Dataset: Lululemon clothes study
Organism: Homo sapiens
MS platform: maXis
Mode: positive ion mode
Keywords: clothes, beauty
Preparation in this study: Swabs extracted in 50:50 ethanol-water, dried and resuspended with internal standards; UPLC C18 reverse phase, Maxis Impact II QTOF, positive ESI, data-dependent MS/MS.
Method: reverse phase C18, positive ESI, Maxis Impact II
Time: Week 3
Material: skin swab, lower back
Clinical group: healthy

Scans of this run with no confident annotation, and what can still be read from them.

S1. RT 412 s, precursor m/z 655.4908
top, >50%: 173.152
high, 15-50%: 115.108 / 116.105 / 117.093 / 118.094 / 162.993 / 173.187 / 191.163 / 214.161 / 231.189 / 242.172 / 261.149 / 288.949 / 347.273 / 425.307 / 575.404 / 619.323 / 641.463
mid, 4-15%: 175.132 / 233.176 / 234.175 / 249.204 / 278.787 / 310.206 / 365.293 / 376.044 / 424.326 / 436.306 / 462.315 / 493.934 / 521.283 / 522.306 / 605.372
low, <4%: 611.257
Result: Ion formula probably C34H71O11+. A better scan would help confirm this.

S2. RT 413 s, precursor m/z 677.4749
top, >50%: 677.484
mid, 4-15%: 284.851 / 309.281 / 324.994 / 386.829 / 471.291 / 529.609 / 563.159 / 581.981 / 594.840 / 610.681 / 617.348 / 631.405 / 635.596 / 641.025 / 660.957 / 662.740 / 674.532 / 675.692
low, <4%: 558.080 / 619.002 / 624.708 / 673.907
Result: Ion formula probably C34H70NaO11+. This ion alone may not settle the call.

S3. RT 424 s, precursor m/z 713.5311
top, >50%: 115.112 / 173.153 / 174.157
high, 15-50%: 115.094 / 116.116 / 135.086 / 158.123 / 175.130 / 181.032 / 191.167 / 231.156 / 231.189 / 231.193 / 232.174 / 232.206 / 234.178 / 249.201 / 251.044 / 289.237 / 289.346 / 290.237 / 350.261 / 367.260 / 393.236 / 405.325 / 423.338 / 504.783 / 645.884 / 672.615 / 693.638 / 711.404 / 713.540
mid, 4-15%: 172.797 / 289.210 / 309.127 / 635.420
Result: Ion formula probably C37H77O12+. A better scan would help confirm this. Much of the strong signal is not assigned to this ion.

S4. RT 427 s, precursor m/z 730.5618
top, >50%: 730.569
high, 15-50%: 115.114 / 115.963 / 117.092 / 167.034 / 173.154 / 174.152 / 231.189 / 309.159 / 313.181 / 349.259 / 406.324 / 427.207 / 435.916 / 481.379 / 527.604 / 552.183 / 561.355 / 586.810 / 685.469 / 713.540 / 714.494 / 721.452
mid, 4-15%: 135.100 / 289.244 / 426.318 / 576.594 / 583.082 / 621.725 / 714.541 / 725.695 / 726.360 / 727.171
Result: Neutral losses: NH3 to 713.540. Ion formula probably C37H80NO12+. A better scan would help confirm this.

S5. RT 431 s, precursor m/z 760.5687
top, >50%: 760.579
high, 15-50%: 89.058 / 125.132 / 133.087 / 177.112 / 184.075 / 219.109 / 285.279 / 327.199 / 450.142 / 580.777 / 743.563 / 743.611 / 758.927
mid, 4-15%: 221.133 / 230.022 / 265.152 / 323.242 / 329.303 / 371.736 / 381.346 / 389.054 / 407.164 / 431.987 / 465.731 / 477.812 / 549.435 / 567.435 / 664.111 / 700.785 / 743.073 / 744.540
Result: By mass alone: 125.132 C9H17+, 89.058 C4H9O2+. Often a marker: 89.058 (polyethylene glycol unit); isomers are possible. No formula scored well. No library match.

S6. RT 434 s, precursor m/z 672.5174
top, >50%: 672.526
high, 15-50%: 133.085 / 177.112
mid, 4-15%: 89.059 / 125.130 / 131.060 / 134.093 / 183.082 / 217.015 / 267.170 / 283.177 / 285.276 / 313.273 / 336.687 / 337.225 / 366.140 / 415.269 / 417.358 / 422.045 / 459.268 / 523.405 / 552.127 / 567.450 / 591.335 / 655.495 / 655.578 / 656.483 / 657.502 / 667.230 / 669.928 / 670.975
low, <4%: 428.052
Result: Neutral losses: NH3 to 655.495. Ion formula probably C34H74NO11+. A better scan would help confirm this. Estimated probability 0.67.

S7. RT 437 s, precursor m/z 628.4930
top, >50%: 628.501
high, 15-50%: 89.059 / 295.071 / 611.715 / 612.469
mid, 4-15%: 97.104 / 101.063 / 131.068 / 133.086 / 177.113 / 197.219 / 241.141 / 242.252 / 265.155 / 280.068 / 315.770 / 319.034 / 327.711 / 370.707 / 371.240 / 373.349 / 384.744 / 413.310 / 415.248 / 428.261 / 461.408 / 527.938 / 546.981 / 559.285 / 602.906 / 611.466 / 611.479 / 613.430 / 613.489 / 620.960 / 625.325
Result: Neutral losses: NH3 to 611.466. Ion formula probably C32H70NO10+. A better scan would help confirm this.

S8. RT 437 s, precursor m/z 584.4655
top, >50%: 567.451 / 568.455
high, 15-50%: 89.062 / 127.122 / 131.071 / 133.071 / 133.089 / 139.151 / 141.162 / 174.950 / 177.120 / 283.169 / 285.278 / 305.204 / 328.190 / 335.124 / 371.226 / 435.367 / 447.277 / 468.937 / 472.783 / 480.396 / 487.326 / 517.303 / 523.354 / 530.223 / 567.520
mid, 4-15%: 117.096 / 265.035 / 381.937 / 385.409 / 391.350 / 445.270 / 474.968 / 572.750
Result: Ion formula probably C30H66NO9+. A better scan would help confirm this.
